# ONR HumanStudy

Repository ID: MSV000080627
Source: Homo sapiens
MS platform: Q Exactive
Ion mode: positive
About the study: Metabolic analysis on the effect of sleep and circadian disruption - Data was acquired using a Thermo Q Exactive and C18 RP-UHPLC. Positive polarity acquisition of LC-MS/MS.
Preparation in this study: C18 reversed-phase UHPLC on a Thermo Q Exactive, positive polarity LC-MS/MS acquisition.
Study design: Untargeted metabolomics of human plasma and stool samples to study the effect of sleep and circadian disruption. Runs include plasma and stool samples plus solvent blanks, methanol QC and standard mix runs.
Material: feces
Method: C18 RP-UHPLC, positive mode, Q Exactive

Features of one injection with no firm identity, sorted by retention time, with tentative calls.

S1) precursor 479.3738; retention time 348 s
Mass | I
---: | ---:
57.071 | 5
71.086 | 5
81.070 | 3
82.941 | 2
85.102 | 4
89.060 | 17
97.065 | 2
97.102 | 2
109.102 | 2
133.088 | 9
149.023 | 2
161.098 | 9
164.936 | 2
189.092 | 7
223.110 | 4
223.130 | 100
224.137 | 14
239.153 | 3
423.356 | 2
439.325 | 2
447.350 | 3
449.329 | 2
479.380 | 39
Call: Ion formula probably C27H52NaO5+.
Peak assignments: 57.071 C4H9+ | 71.086 C5H11+ | 223.130 C11H20NaO3+

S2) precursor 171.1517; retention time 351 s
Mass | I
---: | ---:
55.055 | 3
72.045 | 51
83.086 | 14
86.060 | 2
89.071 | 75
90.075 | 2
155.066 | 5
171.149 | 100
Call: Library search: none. No confident formula.

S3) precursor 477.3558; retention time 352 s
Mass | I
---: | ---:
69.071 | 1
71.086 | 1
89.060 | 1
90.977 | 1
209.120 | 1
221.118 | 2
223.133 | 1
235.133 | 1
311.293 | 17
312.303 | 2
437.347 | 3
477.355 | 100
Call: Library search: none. Ranked ion formulas (unconfirmed): C29H49O5+ (78% of fragment height). Under C29H49O5+: peaks explained: 311.293 C20H39O2+, 235.133 C14H19O3+, 223.133 C13H19O3+, 221.118 C13H17O3+.

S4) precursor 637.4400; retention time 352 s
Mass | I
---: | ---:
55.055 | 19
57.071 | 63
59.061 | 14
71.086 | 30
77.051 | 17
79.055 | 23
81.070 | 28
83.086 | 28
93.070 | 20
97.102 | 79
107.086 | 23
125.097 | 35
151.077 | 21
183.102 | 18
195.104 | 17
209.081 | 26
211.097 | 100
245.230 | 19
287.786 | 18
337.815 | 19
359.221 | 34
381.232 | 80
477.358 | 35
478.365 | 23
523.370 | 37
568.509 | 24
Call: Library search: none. No confident formula. Low-mass fragments fit 107.086 C8H11+, 97.102 C7H13+, 93.070 C7H9+, 83.086 C6H11+, 81.070 C6H9+, 79.055 C6H7+, 71.086 C5H11+, 59.061 C2H7N2+, 57.071 C4H9+, 55.055 C4H7+.

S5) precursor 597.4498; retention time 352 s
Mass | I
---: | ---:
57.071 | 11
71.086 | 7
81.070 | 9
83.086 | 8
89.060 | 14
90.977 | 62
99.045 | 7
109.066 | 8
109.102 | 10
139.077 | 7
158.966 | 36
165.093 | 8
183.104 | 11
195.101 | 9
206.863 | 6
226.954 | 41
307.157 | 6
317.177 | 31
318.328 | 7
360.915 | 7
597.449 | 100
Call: Ion formula probably C36H62NaO5+. This ion alone may not settle the call.

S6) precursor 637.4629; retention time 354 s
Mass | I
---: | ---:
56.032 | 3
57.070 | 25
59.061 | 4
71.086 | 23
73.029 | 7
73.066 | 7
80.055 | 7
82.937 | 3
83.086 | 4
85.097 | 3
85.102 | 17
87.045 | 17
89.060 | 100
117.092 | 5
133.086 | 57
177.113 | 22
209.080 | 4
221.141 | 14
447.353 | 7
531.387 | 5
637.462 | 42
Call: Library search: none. No confident formula. Low-mass fragments fit 133.086 C6H13O3+, 89.060 C4H9O2+, 87.045 C4H7O2+, 85.102 C6H13+, 73.066 C4H9O+, 73.029 C3H5O2+, 71.086 C5H11+, 57.070 C4H9+.

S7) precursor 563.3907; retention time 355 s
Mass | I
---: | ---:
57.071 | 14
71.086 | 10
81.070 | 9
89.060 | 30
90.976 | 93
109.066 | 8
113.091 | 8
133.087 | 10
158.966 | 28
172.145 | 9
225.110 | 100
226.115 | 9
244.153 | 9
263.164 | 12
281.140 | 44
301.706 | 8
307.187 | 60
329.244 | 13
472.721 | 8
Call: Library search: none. No confident formula. Low-mass fragments fit 109.066 C7H9O+, 89.060 C4H9O2+, 81.070 C6H9+, 71.086 C5H11+, 57.071 C4H9+.

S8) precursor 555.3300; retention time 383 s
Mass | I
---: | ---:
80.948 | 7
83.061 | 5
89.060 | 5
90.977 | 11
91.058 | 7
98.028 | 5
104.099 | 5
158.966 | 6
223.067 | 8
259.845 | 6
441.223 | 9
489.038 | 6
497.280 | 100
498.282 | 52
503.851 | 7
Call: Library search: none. No confident formula. Low-mass fragments fit 89.060 C4H9O2+, 83.061 C4H7N2+.

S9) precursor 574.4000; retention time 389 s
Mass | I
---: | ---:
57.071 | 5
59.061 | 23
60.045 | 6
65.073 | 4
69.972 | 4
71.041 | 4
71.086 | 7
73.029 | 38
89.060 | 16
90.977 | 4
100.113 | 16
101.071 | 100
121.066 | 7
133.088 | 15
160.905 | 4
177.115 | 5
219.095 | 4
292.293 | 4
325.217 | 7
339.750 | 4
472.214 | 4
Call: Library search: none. No confident formula. Low-mass fragments fit 101.071 C4H9N2O+, 100.113 C6H14N+, 89.060 C4H9O2+, 73.029 C3H5O2+, 71.086 C5H11+, 60.045 C2H6NO+, 59.061 C2H7N2+.

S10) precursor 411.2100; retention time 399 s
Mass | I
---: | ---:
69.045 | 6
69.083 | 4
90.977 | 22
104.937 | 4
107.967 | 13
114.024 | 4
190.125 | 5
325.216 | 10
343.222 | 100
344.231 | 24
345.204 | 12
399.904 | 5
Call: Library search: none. Ranked ion formulas (unconfirmed): C24H31N2O2S+ (55% of fragment height). Low-mass fragments fit 69.045 C3H5N2+.

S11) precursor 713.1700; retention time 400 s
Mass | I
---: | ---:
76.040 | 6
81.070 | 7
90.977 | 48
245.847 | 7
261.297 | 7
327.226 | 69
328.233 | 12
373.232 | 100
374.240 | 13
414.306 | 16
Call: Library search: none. No confident formula. Low-mass fragments fit 81.070 C6H9+, 76.040 C2H6NO2+.

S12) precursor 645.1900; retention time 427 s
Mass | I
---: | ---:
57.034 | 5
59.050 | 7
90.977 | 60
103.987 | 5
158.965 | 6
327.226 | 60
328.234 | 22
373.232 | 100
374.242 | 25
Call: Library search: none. No confident formula. Low-mass fragments fit 59.050 C3H7O+, 57.034 C3H5O+.

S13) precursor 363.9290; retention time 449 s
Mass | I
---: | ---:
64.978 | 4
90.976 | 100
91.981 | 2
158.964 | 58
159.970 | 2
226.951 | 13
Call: Likely inorganic or metal-containing ion.

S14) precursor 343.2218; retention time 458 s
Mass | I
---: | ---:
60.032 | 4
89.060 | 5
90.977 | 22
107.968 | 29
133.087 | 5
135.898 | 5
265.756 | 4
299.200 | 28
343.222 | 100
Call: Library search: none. No confident formula. Low-mass fragments fit 133.087 C6H13O3+, 89.060 C4H9O2+.

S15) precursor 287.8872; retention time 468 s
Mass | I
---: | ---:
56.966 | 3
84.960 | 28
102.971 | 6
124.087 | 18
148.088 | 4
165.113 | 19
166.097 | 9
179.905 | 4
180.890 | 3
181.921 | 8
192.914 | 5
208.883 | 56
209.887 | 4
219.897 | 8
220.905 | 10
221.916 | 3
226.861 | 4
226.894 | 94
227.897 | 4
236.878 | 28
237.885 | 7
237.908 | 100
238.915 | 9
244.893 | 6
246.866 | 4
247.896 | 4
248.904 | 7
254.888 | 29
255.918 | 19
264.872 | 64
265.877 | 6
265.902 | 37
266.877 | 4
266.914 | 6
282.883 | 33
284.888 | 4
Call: Likely inorganic or metal-containing ion.
